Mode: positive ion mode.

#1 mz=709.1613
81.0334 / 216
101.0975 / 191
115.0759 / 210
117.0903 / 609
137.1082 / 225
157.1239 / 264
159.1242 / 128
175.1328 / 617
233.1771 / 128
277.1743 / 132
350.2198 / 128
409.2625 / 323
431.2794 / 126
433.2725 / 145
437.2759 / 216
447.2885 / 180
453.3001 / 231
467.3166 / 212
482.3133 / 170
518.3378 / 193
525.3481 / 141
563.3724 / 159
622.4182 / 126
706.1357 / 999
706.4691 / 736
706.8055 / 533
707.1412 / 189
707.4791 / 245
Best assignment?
Ion formula probably C31H33O19+. Much of the strong signal is not assigned to this ion. RT = 572 s

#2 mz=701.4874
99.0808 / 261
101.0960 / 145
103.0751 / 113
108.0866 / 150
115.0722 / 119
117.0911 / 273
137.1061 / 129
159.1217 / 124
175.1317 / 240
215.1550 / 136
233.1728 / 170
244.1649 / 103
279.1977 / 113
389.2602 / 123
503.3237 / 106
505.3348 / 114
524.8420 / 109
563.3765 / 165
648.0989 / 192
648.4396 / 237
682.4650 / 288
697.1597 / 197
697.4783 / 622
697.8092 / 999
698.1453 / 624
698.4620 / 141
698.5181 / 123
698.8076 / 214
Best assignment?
Small ions: 117.0911 C6H13O2+, 103.0751 C5H11O2+, 101.0960 C6H13O+, 99.0808 C6H11O+. RT = 572 s

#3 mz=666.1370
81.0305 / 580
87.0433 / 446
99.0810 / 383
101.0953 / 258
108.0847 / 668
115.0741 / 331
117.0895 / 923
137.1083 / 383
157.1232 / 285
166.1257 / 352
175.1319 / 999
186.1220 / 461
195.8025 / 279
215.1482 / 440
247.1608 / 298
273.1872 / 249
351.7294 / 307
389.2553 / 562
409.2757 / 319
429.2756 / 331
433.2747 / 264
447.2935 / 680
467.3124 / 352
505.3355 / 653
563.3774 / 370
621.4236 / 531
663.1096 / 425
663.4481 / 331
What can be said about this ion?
Small ions: 99.0810 C6H11O+, 87.0433 C4H7O2+. RT = 574 s

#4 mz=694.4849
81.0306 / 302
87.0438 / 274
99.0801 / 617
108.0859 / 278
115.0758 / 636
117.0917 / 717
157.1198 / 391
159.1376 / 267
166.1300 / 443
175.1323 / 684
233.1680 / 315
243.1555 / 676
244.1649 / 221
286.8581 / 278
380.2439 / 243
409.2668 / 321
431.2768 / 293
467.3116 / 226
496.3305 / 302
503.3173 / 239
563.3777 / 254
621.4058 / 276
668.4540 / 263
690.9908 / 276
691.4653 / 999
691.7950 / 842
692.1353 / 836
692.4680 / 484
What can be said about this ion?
Small ions: 159.1376 C9H19O2+, 115.0758 C6H11O2+, 99.0801 C6H11O+, 87.0438 C4H7O2+. RT = 576 s

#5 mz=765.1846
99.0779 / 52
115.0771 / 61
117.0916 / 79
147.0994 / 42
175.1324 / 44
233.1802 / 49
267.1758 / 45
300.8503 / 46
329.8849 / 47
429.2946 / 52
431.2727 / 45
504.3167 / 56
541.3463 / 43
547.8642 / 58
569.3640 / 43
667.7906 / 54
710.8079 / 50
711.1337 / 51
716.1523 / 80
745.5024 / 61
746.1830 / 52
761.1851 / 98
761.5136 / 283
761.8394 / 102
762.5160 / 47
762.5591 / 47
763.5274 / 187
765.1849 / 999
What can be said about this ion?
Ion formula probably C32H38NaO20+. RT = 576 s

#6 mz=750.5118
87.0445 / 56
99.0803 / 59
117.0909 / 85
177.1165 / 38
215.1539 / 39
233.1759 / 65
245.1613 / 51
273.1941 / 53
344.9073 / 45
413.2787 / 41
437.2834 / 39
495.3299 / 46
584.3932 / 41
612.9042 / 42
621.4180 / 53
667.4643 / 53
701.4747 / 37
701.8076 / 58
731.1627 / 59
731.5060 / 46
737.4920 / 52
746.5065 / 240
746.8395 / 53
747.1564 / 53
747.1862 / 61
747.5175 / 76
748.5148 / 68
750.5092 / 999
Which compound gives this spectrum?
Small ions: 117.0909 C6H13O2+, 99.0803 C6H11O+, 87.0445 C4H7O2+. RT = 578 s

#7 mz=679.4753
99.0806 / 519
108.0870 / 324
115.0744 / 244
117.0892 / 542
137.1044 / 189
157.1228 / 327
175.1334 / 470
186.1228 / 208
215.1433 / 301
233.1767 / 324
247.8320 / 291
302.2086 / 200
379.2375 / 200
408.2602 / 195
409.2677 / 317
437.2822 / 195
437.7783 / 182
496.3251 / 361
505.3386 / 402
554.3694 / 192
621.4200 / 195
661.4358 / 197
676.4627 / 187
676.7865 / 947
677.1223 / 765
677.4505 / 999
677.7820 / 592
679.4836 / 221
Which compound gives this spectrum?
Small ions: 99.0806 C6H11O+. RT = 580 s

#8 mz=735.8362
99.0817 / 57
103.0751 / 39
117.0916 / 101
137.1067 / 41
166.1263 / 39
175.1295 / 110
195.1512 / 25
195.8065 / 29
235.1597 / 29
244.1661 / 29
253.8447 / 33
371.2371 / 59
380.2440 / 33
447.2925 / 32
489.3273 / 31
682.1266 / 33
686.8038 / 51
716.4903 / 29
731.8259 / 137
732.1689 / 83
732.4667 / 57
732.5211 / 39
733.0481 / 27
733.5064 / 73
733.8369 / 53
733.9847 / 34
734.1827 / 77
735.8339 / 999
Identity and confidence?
Small ions: 137.1067 C8H13N2+, 103.0751 C5H11O2+. RT = 583 s

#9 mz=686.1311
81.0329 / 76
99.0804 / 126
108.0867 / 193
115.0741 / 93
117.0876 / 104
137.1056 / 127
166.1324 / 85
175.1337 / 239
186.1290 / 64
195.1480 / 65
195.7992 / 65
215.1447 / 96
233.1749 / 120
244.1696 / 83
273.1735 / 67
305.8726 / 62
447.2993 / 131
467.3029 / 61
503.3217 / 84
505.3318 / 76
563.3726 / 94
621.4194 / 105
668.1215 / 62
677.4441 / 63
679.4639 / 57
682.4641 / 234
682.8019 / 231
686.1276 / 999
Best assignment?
Mass differences fit H2O to 668.1215. Small ions: 99.0804 C6H11O+. RT = 584 s

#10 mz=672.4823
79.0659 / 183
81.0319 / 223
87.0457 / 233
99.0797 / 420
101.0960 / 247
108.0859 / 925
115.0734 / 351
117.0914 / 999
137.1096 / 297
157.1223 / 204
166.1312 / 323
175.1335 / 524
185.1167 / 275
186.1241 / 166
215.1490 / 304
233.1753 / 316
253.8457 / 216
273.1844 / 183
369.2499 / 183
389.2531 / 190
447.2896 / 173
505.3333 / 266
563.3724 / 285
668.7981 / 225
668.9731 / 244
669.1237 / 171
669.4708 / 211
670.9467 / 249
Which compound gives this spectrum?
Small ions: 157.1223 C9H17O2+, 117.0914 C6H13O2+, 101.0960 C6H13O+. RT = 585 s

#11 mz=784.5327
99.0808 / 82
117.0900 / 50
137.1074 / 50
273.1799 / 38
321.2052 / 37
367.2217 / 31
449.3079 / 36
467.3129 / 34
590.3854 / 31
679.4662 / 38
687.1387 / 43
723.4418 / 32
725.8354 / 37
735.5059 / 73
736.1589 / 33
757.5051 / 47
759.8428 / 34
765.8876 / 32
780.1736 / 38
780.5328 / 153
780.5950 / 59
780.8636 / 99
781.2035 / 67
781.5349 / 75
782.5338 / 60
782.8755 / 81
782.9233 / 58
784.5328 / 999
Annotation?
Small ions: 137.1074 C8H13N2+, 99.0808 C6H11O+. RT = 590 s

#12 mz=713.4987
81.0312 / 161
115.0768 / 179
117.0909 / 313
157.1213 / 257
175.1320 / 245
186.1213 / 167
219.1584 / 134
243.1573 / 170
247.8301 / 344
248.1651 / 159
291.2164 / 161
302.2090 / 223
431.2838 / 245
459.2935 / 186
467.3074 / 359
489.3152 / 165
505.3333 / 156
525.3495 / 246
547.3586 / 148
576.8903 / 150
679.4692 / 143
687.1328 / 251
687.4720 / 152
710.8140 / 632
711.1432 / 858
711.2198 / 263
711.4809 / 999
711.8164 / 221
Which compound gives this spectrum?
Small ions: 117.0909 C6H13O2+. RT = 590 s

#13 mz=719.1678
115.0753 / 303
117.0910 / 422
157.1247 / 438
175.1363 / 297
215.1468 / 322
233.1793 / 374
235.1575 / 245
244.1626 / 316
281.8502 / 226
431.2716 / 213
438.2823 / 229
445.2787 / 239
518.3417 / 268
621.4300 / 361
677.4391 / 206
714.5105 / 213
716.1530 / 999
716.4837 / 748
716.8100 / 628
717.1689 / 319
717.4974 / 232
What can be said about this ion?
Small ions: 117.0910 C6H13O2+, 115.0753 C6H11O2+. RT = 593 s

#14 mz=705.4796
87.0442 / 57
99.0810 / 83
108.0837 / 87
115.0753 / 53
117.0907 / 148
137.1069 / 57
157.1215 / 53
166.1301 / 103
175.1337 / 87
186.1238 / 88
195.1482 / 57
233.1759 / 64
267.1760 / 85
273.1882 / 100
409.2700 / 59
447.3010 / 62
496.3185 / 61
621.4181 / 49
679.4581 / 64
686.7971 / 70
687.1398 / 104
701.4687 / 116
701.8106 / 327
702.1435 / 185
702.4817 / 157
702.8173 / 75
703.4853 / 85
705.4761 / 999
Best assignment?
Small ions: 137.1069 C8H13N2+, 117.0907 C6H13O2+, 115.0753 C6H11O2+, 99.0810 C6H11O+, 87.0442 C4H7O2+. RT = 596 s

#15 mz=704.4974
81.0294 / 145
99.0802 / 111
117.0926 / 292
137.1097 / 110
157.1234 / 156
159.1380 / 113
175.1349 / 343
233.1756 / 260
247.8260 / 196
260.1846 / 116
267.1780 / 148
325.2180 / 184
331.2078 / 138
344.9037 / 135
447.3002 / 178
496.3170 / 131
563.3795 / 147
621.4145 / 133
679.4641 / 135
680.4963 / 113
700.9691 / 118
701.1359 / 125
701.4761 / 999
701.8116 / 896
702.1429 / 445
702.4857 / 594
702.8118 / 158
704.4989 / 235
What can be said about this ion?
Small ions: 159.1380 C9H19O2+, 99.0802 C6H11O+. RT = 597 s

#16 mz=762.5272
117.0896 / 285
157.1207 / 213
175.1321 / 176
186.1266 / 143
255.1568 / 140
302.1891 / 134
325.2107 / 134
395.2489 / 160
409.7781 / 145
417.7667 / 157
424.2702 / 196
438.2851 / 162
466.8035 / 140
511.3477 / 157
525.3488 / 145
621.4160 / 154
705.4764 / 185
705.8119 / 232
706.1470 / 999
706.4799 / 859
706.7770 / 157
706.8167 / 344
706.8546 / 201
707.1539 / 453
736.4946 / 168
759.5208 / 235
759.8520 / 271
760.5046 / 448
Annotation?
Ion formula probably C40H77NO10P+. Much of the strong signal is not assigned to this ion. RT = 598 s

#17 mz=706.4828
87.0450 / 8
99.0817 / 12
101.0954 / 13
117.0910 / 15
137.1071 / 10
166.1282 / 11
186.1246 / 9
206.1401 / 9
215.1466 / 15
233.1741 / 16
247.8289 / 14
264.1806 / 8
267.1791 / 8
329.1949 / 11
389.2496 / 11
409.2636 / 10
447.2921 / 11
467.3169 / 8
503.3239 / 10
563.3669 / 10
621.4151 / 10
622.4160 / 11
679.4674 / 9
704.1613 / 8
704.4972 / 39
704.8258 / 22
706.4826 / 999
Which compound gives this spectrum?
Small ions: 137.1071 C8H13N2+, 117.0910 C6H13O2+. RT = 599 s

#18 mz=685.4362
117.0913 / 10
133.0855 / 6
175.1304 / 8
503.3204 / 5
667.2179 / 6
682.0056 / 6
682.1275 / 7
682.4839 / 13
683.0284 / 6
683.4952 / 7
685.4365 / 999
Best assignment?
Composition C42H63NaO4P+; not identified further. This ion alone may not settle the call. RT = 603 s

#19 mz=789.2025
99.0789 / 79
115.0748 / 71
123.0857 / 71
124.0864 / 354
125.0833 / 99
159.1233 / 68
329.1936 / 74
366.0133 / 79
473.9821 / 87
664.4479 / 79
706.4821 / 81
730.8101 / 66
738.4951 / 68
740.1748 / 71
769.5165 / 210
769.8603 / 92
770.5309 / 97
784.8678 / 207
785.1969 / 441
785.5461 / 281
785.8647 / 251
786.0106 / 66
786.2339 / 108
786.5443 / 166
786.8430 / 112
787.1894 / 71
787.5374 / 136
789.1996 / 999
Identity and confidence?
Small ions: 159.1233 C6H15N4O+, 124.0864 C6H10N3+. RT = 604 s
